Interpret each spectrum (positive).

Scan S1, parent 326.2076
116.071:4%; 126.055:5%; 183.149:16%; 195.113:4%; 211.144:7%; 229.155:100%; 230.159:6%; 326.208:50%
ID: Tentatively Pro-Pro-Ile, CCC(C)C(NC(=O)C1CCCN1C(=O)C1CCCN1)C(=O)O or a related isomer (C16H27N3O4, [M+H]+). Class: Polypeptides. Estimated probability 0.51. Observed at 2.3 min.
Structure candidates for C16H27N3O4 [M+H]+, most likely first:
Pro-Ile-Pro, CCC(C)C(NC(=O)C1CCCN1)C(=O)N1CCCC1C(=O)O: 0.20
Pro-Pro-Ile, CCC(C)C(NC(=O)C1CCCN1C(=O)C1CCCN1)C(=O)O: 0.11
Pro-Leu-Pro, CC(C)CC(NC(=O)C1CCCN1)C(=O)N1CCCC1C(=O)O: 0.08
Pro-Pro-Leu, CC(C)CC(NC(=O)C1CCCN1C(=O)C1CCCN1)C(=O)O: 0.05
none of these: 0.56

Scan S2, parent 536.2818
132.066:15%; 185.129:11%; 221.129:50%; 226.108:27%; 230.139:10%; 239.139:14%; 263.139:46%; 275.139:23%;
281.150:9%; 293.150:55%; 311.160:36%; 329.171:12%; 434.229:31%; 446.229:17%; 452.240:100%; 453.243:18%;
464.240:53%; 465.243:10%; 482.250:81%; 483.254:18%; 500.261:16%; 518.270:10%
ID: Mass differences fit H2O to 518.270, 2 H2O to 500.261, 3 H2O to 482.250. By mass alone: 132.066 C5H10NO3+. Formula candidates: C23H42N3O11+ (score 0.39, explains 96%). Observed at 2.2 min.

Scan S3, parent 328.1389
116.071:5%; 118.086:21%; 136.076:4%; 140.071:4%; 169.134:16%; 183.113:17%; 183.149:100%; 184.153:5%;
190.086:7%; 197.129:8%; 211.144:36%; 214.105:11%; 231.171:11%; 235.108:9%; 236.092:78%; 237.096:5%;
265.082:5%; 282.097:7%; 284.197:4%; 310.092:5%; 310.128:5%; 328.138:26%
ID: By mass alone: 169.134 C9H17N2O+, 118.086 C5H12NO2+. Observed at 2.2 min.

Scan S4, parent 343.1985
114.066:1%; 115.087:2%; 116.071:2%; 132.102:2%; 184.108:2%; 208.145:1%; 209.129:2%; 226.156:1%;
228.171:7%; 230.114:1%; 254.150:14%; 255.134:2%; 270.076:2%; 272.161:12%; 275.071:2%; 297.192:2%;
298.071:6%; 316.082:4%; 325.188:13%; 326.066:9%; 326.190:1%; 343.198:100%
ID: Mass differences fit H2O to 325.188, CH2O2 to 297.192. Fragments: 325.188 C15H25N4O4+, 272.161 C12H22N3O4+, 255.134 C12H19N2O4+, 254.150 C12H20N3O3+, 228.171 C11H22N3O2+, 132.102 C6H14NO2+. Tentative composition C15H27N4O5+. Estimated probability 0.81. Observed at 2.1 min.

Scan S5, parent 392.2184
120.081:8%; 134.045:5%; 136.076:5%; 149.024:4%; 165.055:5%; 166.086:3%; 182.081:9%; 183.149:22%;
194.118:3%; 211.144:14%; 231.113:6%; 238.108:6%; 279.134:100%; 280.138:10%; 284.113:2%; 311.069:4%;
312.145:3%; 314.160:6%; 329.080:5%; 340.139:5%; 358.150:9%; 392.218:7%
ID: Fragment formulas: 279.134 C14H19N2O4+, 238.108 C12H16NO4+, 211.144 C11H19N2O2+, 183.149 C10H19N2O+, 182.081 C9H12NO3+, 120.081 C8H10N+. Tentatively Ile-Pro-Tyr, CCC(C)C(N)C(=O)N1CCCC1C(=O)NC(Cc1ccc(O)cc1)C(=O)O or a related isomer (C20H29N3O5, [M+H]+). Estimated probability 0.52. Observed at 2.2 min.
Structure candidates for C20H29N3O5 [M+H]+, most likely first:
Ile-Pro-Tyr, CCC(C)C(N)C(=O)N1CCCC1C(=O)NC(Cc1ccc(O)cc1)C(=O)O: 0.15
Leu-Pro-Tyr, CC(C)CC(N)C(=O)N1CCCC1C(=O)NC(Cc1ccc(O)cc1)C(=O)O: 0.11
none of these: 0.74

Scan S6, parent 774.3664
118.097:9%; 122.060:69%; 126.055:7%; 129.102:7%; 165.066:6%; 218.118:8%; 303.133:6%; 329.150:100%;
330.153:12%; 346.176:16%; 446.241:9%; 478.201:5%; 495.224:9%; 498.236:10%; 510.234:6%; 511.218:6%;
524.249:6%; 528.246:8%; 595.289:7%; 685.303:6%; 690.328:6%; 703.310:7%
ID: By mass alone: 129.102 C6H13N2O+, 122.060 C7H8NO+, 118.097 C4H12N3O+. Observed at 2.2 min.

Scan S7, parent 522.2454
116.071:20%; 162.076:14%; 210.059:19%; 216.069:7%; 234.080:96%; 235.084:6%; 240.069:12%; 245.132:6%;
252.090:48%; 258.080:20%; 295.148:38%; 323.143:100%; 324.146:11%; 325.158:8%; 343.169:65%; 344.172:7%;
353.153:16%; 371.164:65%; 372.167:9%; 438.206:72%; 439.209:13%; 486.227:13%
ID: By mass alone: 162.076 C6H12NO4+, 116.071 C5H10NO2+. Observed at 2.4 min.

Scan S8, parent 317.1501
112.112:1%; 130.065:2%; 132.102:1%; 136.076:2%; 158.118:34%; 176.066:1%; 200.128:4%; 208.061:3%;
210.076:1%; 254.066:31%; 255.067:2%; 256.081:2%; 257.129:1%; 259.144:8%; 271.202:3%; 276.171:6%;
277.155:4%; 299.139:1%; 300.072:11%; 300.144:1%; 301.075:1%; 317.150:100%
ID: Tentative composition C17H21N2O4+. Observed at 2.4 min.

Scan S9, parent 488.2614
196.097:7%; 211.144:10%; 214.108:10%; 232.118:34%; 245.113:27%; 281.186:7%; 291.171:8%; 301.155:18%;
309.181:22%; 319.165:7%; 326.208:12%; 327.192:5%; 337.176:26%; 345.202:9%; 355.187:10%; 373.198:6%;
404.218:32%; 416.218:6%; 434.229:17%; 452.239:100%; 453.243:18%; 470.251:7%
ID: Mass differences fit 2 H2O to 452.239, 3 H2O to 434.229, C6H10O5 to 326.208. Fragment formulas: 452.239 C22H34N3O7+, 404.218 C21H30N3O5+, 232.118 C10H18NO5+. Likely formula C22H37N3O9 ([M+H]+, ion C22H38N3O9+). Estimated probability 0.73. Observed at 2.3 min.

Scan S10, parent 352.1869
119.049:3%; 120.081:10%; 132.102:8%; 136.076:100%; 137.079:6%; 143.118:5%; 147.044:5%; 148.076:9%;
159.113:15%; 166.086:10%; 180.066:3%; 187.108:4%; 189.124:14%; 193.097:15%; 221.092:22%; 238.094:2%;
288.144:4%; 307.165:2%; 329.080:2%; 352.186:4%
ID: Tentatively Tyr-Gly-Leu, CC(C)CC(NC(=O)CNC(=O)C(N)Cc1ccc(O)cc1)C(=O)O or a related isomer (C17H25N3O5, [M+H]+). Estimated probability 0.52. Observed at 2.3 min.
Structure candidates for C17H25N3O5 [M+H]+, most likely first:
Tyr-Gly-Leu, CC(C)CC(NC(=O)CNC(=O)C(N)Cc1ccc(O)cc1)C(=O)O: 0.23
Tyr-Gly-Ile, CCC(C)C(NC(=O)CNC(=O)C(N)Cc1ccc(O)cc1)C(=O)O: 0.07
none of these: 0.70

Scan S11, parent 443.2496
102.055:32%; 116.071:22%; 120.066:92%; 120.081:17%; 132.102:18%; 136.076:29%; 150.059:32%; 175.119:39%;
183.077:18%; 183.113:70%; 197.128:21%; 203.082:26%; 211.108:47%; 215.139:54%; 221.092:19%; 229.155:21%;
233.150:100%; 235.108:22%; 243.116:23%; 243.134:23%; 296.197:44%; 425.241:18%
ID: Likely formula C20H34N4O7 ([M+H]+, ion C20H35N4O7+). Estimated probability 0.89. Observed at 2.4 min.

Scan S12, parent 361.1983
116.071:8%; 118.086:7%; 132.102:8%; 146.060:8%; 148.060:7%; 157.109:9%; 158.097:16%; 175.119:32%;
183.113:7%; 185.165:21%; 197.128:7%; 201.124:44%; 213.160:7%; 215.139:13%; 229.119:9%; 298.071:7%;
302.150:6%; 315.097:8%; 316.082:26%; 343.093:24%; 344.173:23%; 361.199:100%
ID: Mass differences fit NH3 to 344.173, C6H10O4 to 215.139. Likely formula C16H28N2O7 ([M+H]+, ion C16H29N2O7+). Class: Carboxylic acids and derivatives. A better scan would help confirm this. Estimated probability 0.89. Observed at 2.1 min.

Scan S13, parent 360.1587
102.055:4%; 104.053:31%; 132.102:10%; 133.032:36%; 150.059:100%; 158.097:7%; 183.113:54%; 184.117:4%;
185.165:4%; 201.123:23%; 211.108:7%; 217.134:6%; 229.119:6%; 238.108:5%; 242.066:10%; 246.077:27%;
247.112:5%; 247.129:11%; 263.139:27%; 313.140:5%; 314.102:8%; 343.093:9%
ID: Assigned ions: 183.113 C9H15N2O2+, 150.059 C5H12NO2S+, 133.032 C5H9O2S+, 104.053 C4H10NS+. Likely formula C15H25N3O5S ([M+H]+, ion C15H26N3O5S+). Estimated probability 0.85. Observed at 2.2 min.

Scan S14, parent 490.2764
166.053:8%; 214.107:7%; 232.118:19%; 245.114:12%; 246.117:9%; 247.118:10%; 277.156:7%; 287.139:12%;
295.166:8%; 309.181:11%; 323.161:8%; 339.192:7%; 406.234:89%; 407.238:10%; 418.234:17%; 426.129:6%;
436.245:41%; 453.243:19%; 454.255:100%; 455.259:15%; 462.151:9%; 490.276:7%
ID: Mass differences fit 2 H2O to 454.255, 3 H2O to 436.245. Tentative composition C22H40N3O9+. A better scan would help confirm this. Estimated probability 0.70. Observed at 2.2 min.

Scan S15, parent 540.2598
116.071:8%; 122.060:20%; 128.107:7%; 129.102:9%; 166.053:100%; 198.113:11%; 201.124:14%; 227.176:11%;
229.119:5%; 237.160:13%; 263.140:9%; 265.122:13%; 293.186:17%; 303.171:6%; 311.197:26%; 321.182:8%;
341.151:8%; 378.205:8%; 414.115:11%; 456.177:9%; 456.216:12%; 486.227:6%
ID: By mass alone: 129.102 C6H13N2O+, 122.060 C7H8NO+, 116.071 C5H10NO2+. Observed at 2.2 min.

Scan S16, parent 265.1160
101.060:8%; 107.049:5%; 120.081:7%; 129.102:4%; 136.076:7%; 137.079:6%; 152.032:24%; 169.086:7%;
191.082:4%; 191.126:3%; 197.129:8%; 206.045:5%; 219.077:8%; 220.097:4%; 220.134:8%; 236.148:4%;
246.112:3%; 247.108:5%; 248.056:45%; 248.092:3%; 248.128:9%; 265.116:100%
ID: Ion formula C11H18N2NaO4+; adduct and structure open. A better scan would help confirm this. Observed at 2.1 min.

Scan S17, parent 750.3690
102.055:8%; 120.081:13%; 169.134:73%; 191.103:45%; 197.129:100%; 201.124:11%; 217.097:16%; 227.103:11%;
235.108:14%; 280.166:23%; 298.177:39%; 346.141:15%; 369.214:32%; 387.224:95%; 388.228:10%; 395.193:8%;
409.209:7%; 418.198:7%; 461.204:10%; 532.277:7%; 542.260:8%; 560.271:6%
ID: By mass alone: 169.134 C9H17N2O+, 120.081 C8H10N+, 102.055 C4H8NO2+. Observed at 2.4 min.

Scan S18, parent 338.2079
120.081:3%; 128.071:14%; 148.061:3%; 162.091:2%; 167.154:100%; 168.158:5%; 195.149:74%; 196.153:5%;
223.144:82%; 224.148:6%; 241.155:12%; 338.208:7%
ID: Likely formula C17H27N3O4 ([M+H]+, ion C17H28N3O4+). Class: Carboxylic acids and derivatives. Estimated probability 0.89. Observed at 2.5 min.

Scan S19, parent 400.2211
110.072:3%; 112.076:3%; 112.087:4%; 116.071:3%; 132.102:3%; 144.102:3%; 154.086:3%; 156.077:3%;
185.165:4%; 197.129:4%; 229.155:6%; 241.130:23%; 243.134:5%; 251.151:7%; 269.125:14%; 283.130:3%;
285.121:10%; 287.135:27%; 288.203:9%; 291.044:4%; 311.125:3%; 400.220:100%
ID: By mass alone: 154.086 C8H12NO2+, 112.087 C5H10N3+, 112.076 C6H10NO+. Observed at 2.1 min.

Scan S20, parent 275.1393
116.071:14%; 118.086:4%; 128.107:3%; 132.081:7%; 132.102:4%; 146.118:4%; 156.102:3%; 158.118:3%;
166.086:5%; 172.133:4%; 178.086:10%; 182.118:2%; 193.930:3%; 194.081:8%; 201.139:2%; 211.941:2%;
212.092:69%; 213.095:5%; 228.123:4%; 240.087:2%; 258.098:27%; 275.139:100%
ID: Tentative composition C15H19N2O3+. A better scan would help confirm this. Observed at 2.2 min.

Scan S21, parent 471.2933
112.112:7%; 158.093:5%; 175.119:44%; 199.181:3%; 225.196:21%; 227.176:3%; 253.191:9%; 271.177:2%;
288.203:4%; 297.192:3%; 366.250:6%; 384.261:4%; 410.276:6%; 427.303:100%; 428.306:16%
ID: Mass differences fit CO2 to 427.303. By mass alone: 158.093 C6H12N3O2+, 112.112 C7H14N+. Formula candidates: C21H39N6O6+ (score 0.17, explains 88%). Observed at 2.3 min.

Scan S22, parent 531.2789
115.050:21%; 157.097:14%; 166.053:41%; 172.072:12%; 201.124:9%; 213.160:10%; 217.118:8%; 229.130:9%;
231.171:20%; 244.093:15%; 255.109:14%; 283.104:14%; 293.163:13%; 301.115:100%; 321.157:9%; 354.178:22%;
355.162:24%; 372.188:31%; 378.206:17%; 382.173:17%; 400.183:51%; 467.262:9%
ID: Likely formula C22H38N6O9 ([M+H]+, ion C22H39N6O9+). A better scan would help confirm this. Estimated probability 0.76. Observed at 2.2 min.

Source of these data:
Organism: Tumebacillus sp. BK434
MS platform: Q Exactive
Study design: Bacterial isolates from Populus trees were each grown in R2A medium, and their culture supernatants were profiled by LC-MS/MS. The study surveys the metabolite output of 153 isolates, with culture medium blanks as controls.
Material: culture supernatant
Strain: Tumebacillus sp. BK434
Extract: methanol-water (1:1)
Medium: R2A
Method: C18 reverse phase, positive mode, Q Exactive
Project: Populus trees 153 microbial isolates
Tags: Populus tree, Plant-microbiome
